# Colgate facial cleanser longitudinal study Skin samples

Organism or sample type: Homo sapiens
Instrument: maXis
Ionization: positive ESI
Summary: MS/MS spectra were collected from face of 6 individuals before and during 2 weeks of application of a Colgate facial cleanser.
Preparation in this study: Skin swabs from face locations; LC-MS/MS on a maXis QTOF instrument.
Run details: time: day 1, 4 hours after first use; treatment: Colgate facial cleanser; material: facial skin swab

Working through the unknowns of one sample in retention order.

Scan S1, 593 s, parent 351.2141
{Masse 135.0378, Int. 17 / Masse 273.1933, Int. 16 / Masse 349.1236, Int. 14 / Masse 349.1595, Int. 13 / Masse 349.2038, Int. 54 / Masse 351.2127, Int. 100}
Tentative composition C18H32NaO5+. This spectrum alone may not be enough to confirm it.

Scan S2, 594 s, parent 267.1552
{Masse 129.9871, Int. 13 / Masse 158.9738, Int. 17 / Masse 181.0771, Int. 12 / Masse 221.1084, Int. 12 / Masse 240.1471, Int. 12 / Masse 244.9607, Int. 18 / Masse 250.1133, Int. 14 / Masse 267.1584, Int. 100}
Tentative composition C13H24NaO4+. A better scan would help confirm this.

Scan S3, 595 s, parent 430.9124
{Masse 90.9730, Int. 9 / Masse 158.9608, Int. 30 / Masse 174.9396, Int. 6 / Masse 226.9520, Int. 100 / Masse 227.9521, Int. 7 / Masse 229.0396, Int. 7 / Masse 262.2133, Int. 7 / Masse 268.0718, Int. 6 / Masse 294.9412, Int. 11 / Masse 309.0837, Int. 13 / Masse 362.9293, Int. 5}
Likely inorganic or metal-containing ion. Estimated probability 0.80.

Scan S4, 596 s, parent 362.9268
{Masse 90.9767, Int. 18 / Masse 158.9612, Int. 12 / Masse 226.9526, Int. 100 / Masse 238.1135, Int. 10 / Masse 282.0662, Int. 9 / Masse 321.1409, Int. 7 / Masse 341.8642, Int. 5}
Likely inorganic or metal-containing ion. Estimated probability 0.80.

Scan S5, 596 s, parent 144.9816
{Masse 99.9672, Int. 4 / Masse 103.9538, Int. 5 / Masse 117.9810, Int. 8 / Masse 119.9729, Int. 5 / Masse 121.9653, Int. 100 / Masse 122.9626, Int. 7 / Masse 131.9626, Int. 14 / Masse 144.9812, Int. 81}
Likely inorganic or metal-containing ion. Estimated probability 0.80.

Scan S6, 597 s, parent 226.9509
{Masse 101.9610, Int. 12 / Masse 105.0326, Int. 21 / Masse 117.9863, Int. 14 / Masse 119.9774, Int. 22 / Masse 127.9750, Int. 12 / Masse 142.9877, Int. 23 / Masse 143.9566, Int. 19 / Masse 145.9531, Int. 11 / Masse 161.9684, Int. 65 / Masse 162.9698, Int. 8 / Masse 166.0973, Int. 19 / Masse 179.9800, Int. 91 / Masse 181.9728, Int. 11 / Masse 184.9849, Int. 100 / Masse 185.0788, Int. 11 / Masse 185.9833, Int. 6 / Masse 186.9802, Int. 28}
Likely inorganic or metal-containing ion. Estimated probability 0.80.

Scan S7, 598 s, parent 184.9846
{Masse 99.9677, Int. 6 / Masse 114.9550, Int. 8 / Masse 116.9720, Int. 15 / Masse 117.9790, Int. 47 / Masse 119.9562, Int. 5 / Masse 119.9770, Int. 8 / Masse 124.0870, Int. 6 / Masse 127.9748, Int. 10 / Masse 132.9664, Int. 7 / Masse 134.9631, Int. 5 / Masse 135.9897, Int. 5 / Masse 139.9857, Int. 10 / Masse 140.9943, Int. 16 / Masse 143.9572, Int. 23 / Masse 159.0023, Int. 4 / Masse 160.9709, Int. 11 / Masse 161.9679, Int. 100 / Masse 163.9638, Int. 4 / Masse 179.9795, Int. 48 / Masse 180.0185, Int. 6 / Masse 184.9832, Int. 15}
Likely inorganic or metal-containing ion. Estimated probability 0.80.

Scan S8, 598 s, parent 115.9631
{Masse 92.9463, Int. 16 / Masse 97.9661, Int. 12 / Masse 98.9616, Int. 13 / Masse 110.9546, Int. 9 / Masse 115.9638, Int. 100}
Likely inorganic or metal-containing ion. Estimated probability 0.80.
